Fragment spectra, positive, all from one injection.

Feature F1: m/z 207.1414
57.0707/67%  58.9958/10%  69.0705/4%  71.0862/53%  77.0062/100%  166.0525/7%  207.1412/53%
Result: C10H23O2S+; most likely C10H22O2S as [M+H]+. No structure assigned. Energy setting: 27.5.
Possible structures for C10H22O2S [M+H]+ (probability): 2-octylsulfinylethanol, CCCCCCCC[S+]([O-])CCO, p=0.16 | not listed, p=0.84
Peak assignments: 57.0707 C4H9+ (loss of C6H14O2S) | 58.9958 C2H3S+ (loss of C8H20O2) | 69.0705 C5H9+ (loss of C5H14O2S) | 71.0862 C5H11+ (loss of C5H12O2S) | 77.0062 C2H5OS+ (loss of C8H18O) | 207.1412 precursor

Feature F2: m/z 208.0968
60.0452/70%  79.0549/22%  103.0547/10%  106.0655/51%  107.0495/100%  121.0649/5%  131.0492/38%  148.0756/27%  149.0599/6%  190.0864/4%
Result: Tentatively 3-acetamido-3-phenylpropanoic acid, CC(=O)NC(CC(=O)O)c1ccccc1 (C11H13NO3, [M+H]+). Energy setting: 27.5.
Possible structures for C11H13NO3 [M+H]+ (probability): 3-acetamido-3-phenylpropanoic acid, CC(=O)NC(CC(=O)O)c1ccccc1, p=0.62 | not listed, p=0.38
Peak assignments: 60.0452 C2H6NO+ (loss of C9H8O2) | 79.0549 C6H7+ (loss of C5H7NO3) | 103.0547 C8H7+ (loss of C3H7NO3) | 106.0655 C7H8N+ (loss of C4H6O3) | 107.0495 C7H7O+ (loss of C4H7NO2) | 121.0649 C8H9O+ (loss of C3H5NO2) | 131.0492 C9H7O+ (loss of C2H7NO2) | 148.0756 C9H10NO+ (loss of C2H4O2) | 149.0599 C9H9O2+ (loss of C2H5NO) | 190.0864 C11H12NO2+ (loss of H2O)

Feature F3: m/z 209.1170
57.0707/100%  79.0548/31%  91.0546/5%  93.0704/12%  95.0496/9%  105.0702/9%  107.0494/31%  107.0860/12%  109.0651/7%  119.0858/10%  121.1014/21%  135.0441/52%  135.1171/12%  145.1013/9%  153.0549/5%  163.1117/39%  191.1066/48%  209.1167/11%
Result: C12H17O3+; most likely C12H16O3 as [M+H]+. No structure assigned. Energy setting: 27.5.
Peak assignments: 57.0707 C4H9+ (loss of C8H8O3) | 79.0548 C6H7+ (loss of C6H10O3) | 91.0546 C7H7+ (loss of C5H10O3) | 93.0704 C7H9+ (loss of C5H8O3) | 95.0496 C6H7O+ (loss of C6H10O2) | 105.0702 C8H9+ (loss of C4H8O3) | 107.0494 C7H7O+ (loss of C5H10O2) | 107.0860 C8H11+ (loss of C4H6O3) | 109.0651 C7H9O+ (loss of C5H8O2) | 119.0858 C9H11+ (loss of C3H6O3) | 121.1014 C9H13+ (loss of C3H4O3) | 135.0441 C8H7O2+ (loss of C4H10O) | 135.1171 C10H15+ (loss of C2H2O3) | 145.1013 C11H13+ (loss of CH2O2 + H2O) | 153.0549 C8H9O3+ (loss of C4H8) | 163.1117 C11H15O+ (loss of CH2O2) | 191.1066 C12H15O2+ (loss of H2O) | 209.1167 precursor

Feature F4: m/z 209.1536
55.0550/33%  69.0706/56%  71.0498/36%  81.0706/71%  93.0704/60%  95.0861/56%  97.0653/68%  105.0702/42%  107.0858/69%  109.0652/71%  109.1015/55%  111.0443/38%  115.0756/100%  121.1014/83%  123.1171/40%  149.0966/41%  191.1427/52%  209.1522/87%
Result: Precursor loses H2O to 191.1427. Fragments with one fitting formula: 149.0966 C10H13O+, 123.1171 C9H15+, 121.1014 C9H13+, 115.0756 C6H11O2+, 111.0443 C6H7O2+, 109.1015 C8H13+, 109.0652 C7H9O+, 107.0858 C8H11+, 105.0702 C8H9+, 97.0653 C6H9O+, 95.0861 C7H11+, 93.0704 C7H9+. Energy setting: 27.5.

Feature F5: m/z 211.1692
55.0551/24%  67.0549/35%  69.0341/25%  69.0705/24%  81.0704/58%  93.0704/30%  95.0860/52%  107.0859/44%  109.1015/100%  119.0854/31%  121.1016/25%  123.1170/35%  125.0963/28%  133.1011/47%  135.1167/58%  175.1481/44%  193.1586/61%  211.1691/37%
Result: C13H23O2+; most likely C13H22O2 as [M+H]+. No structure assigned. Energy setting: 27.5.
Peak assignments: 55.0551 C4H7+ (loss of C9H16O2) | 67.0549 C5H7+ (loss of C8H16O2) | 69.0341 C4H5O+ (loss of C9H18O) | 69.0705 C5H9+ (loss of C8H14O2) | 81.0704 C6H9+ (loss of C7H14O2) | 93.0704 C7H9+ (loss of C6H14O2) | 95.0860 C7H11+ (loss of C6H12O2) | 107.0859 C8H11+ (loss of C5H12O2) | 109.1015 C8H13+ (loss of C5H10O2) | 121.1016 C9H13+ (loss of C4H10O2) | 123.1170 C9H15+ (loss of C4H8O2) | 125.0963 C8H13O+ (loss of C5H10O) | 133.1011 C10H13+ (loss of C3H10O2) | 135.1167 C10H15+ (loss of C3H8O2) | 175.1481 C13H19+ (loss of 2 H2O) | 193.1586 C13H21O+ (loss of H2O) | 211.1691 precursor

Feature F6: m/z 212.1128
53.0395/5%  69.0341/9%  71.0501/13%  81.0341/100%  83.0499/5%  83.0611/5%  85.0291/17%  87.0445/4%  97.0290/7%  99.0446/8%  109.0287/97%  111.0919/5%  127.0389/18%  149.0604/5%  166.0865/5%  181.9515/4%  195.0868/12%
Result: [M+NH4]+ of C7H14O6; a weak lead is Quebrachitol, COC1C(O)C(O)C(O)C(O)C1O or something close to it. Energy setting: 27.5.
Possible structures for C7H14O6 [M+NH4]+ (probability): Quebrachitol, COC1C(O)C(O)C(O)C(O)C1O, p=0.38 | not listed, p=0.62
Peak assignments: 53.0395 C4H5+ (loss of C3H13NO6) | 69.0341 C4H5O+ (loss of C3H13NO5) | 71.0501 C4H7O+ (loss of C3H11NO5) | 81.0341 C5H5O+ (loss of C2H13NO5) | 83.0499 C5H7O+ (loss of C2H11NO5) | 85.0291 C4H5O2+ (loss of C3H13NO4) | 87.0445 C4H7O2+ (loss of C3H11NO4) | 97.0290 C5H5O2+ (loss of C2H13NO4) | 99.0446 C5H7O2+ (loss of C2H11NO4) | 109.0287 C6H5O2+ (loss of CH13NO4) | 127.0389 C6H7O3+ (loss of CH11NO3) | 195.0868 C7H15O6+ (loss of NH3)

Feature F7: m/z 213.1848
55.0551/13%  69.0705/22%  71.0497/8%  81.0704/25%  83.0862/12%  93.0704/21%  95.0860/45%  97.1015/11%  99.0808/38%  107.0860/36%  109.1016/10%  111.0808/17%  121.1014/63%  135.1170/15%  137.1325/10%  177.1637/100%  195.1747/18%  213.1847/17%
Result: C13H25O2+; most likely C13H24O2 as [M+H]+. No structure assigned. Energy setting: 27.5.
Peak assignments: 55.0551 C4H7+ (loss of C9H18O2) | 69.0705 C5H9+ (loss of C8H16O2) | 71.0497 C4H7O+ (loss of C9H18O) | 81.0704 C6H9+ (loss of C7H16O2) | 83.0862 C6H11+ (loss of C7H14O2) | 93.0704 C7H9+ (loss of C6H16O2) | 95.0860 C7H11+ (loss of C6H14O2) | 97.1015 C7H13+ (loss of C6H12O2) | 99.0808 C6H11O+ (loss of C7H14O) | 107.0860 C8H11+ (loss of C5H14O2) | 109.1016 C8H13+ (loss of C5H12O2) | 111.0808 C7H11O+ (loss of C6H14O) | 135.1170 C10H15+ (loss of C3H10O2) | 137.1325 C10H17+ (loss of C3H8O2) | 177.1637 C13H21+ (loss of 2 H2O) | 195.1747 C13H23O+ (loss of H2O) | 213.1847 precursor

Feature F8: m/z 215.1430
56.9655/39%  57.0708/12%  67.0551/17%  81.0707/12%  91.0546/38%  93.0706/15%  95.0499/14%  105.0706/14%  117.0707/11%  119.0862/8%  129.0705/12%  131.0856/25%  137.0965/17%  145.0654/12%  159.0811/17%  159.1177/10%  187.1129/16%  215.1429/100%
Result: C15H19O+; most likely C15H18O as [M+H]+. No structure assigned. Energy setting: 27.5.
Peak assignments: 57.0708 C4H9+ (loss of C11H10O) | 67.0551 C5H7+ (loss of C10H12O) | 81.0707 C6H9+ (loss of C9H10O) | 91.0546 C7H7+ (loss of C8H12O) | 93.0706 C7H9+ (loss of C8H10O) | 95.0499 C6H7O+ (loss of C9H12) | 105.0706 C8H9+ (loss of C7H10O) | 117.0707 C9H9+ (loss of C6H10O) | 119.0862 C9H11+ (loss of C6H8O) | 129.0705 C10H9+ (loss of C5H10O) | 131.0856 C10H11+ (loss of C5H8O) | 137.0965 C9H13O+ (loss of C6H6) | 145.0654 C10H9O+ (loss of C5H10) | 159.0811 C11H11O+ (loss of C4H8) | 159.1177 C12H15+ (loss of C3H4O) | 187.1129 C13H15O+ (loss of C2H4) | 215.1429 precursor

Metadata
Species named by the depositors: Ginkgo biloba
Acquired on: Q Exactive
Study: Reference metabolome of Ginkgo biloba, several tissues, redundant spectra removed
